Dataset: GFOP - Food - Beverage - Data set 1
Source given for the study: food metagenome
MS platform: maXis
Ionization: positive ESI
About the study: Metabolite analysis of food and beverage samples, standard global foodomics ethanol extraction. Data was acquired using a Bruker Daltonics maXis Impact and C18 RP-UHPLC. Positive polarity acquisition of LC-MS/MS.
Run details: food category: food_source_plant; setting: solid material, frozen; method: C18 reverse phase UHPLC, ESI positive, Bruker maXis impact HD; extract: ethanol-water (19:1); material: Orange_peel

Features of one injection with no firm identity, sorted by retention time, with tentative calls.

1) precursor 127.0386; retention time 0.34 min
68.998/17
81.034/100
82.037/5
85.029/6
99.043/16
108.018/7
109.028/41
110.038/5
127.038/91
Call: Ion formula C6H7O3+; adduct and structure open. A better scan would help confirm this.

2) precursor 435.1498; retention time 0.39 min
85.028/8 <C4H5O2+>
127.038/100 <C6H7O3+>
129.053/9 <C6H9O3+>
139.038/9 <C7H7O3+>
150.091/32
151.038/18 <C8H7O3+>
166.084/5
169.050/21 <C8H9O4+>
181.055/5
193.048/5 <C10H9O4+>
203.052/8
245.079/10
289.090/10 <C12H17O8+>
Call: Ion C18H27O12+, likely [M+H]+ of C18H26O12; structure open. Class: Organooxygen compounds. (p = 0.84).
Possible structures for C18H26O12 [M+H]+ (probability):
- CC1OC(OCC2OC(Oc3cc(O)cc(O)c3)C(O)C(O)C2O)C(O)C(O)C1O (in silico), p=0.17
- other, p=0.83

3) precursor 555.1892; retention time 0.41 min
124.039/5
127.037/6 <C4H8NaO3+>
185.042/4 <C6H10NaO5+>
203.052/17 <C6H12NaO6+>
289.088/100 <C10H18NaO8+>
290.093/12
291.093/2
Call: Best ion formula, uncertain: C20H36NaO16+. (p = 0.78)

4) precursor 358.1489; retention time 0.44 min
85.030/3
123.045/4
127.038/3
133.066/4
139.038/4 <C7H7O3+>
140.067/3
145.051/2
151.039/7 <C8H7O3+>
151.074/9
153.055/7 <C8H9O3+>
160.078/2
161.057/4
178.089/4
179.070/100 <C10H11O3+>
180.072/14
196.097/78 <C10H14NO3+>
197.097/8
358.146/4 <precursor>
Call: Best ion formula, uncertain: C16H24NO8+. (p = 0.77)

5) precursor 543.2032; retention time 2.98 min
321.096/3
381.150/17 <C17H26NaO8+>
382.154/3
543.204/100 <precursor>
Call: Best ion formula, uncertain: C23H36NaO13+. (p = 0.68)

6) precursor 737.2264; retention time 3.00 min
379.097/4
413.122/7
414.122/3
575.172/100 <C26H32NaO13+>
576.177/34
577.175/6
578.183/5
737.227/39 <precursor>
Call: Ion C32H42NaO18+, likely [M+Na]+ of C32H42O18; structure open. (p = 0.81)

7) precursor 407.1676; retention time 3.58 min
137.096/3 <C9H13O+>
167.071/3
407.168/100 <precursor>
Call: Ion C19H28NaO8+, likely [M+Na]+ of C19H28O8; structure open. This ion alone may not settle the call. (p = 0.91)

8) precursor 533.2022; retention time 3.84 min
103.040/10 <C4H7O3+>
123.081/11 <C8H11O+>
127.038/43 <C6H7O3+>
145.048/41
149.097/32 <C10H13O+>
161.056/13
163.060/19 <C6H11O5+>
167.070/100 <C9H11O3+>
175.078/15
187.075/20 <C12H11O2+>
189.127/23 <C13H17O+>
191.072/10
207.137/35 <C13H19O2+>
277.087/8 <C18H13O3+>
281.115/11 <C18H17O3+>
309.112/19 <C19H17O4+>
321.110/9 <C20H17O4+>
341.138/11 <C20H21O5+>
Call: Ion C27H33O11+, likely [M+H-H2O]+ of C27H34O12; structure open. A better scan would help confirm this. (p = 0.81).
Possible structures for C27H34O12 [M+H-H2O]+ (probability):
- COc1cc(C2Oc3c(OC)cc(C=CCOC4OC(CO)C(O)C(O)C4O)cc3C2CO)cc(OC)c1O (in silico), p=0.07
- COc1cc(C2Oc3c(OC)cc(C=CCO)cc3C2COC2OC(CO)C(O)C(O)C2O)cc(OC)c1O, p=0.06
- Scorzonoside, COc1cc(C2Oc3c(OC)cc(C=CCO)cc3C2CO)cc(OC)c1OC1OC(CO)C(O)C(O)C1O, p=0.05
- other, p=0.82

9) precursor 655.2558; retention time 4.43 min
331.151/100 <C17H24NaO5+>
332.156/18
333.167/2
493.204/74
494.210/21
495.215/2
655.259/20 <precursor>
Call: Best ion formula, uncertain: C29H44NaO15+. (p = 0.72)

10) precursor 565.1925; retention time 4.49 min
85.029/8 <C4H5O2+>
129.053/5 <C6H9O3+>
131.049/3
153.018/14 <C7H5O4+>
171.032/2
195.029/4 <C9H7O5+>
257.080/100 <C15H13O4+>
258.084/20
259.085/3
263.052/3
299.092/4 <C17H15O5+>
349.108/4
367.121/3
Call: [M+H]+ of C27H32O13; a weak lead is CC1OC(OCC2OC(Oc3cc(O)c4c(c3)OC(c3ccccc3)CC4=O)C(O)C(O)C2O)C(O)C(O)C1O or something close to it. Class: Flavonoids. (p = 0.52).
Possible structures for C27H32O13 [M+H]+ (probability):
- CC1OC(OCC2OC(Oc3cc(O)c4c(c3)OC(c3ccccc3)CC4=O)C(O)C(O)C2O)C(O)C(O)C1O, p=0.24
- Pinocembrin 7-rhamnosylglucoside, CC1OC(OC2C(Oc3cc(O)c4c(c3)OC(c3ccccc3)CC4=O)OC(CO)C(O)C2O)C(O)C(O)C1O, p=0.17
- CC1OC(OC2C(O)C(CO)OC(Oc3cc(O)c4c(c3)OC(c3ccccc3)CC4=O)C2O)C(O)C(O)C1O, p=0.04
- other, p=0.55

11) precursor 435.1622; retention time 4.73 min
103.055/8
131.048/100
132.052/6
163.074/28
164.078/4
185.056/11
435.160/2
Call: Small ions: 103.055 C8H7+. Formula candidates: C17H27N2O11+ 0.10. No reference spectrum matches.

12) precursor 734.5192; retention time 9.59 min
184.073/19 <C10H11NNaO+>
262.256/19
263.255/6
272.256/10 <C16H34NO2+>
280.264/31 <C18H34NO+>
281.263/9
298.271/20 <C18H36NO2+>
299.277/6
316.285/5 <C18H38NO3+>
534.493/23
535.489/7 <C38H63O+>
552.500/100 <C34H66NO4+>
553.500/26
554.505/8
570.510/55 <C34H68NO5+>
571.515/13
734.514/17 <precursor>
Call: Tentatively the lipid HexCer 34:3;O3 (C40H73NO9, [M+Na]+). This ion alone may not settle the call. (p = 0.58)

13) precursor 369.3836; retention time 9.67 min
268.261/8 <C17H34NO+>
324.326/100 <C21H42NO+ (loss of C2H7N)>
325.330/22
326.338/5
369.385/20 <precursor>
Call: [M+H]+ of C23H48N2O; a weak lead is Stearamidopropyl dimethylamine, CCCCCCCCCCCCCCCCCC(=O)NCCCN(C)C or something close to it. (p = 0.53).
Possible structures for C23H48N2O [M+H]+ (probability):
- Stearamidopropyl dimethylamine, CCCCCCCCCCCCCCCCCC(=O)NCCCN(C)C, p=0.48
- other, p=0.52

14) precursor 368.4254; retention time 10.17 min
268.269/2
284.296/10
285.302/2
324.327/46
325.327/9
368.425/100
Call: Best ion formula, uncertain: C25H54N+.

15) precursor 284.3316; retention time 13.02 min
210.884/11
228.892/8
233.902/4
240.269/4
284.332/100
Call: Best ion formula, uncertain: C19H42N+.
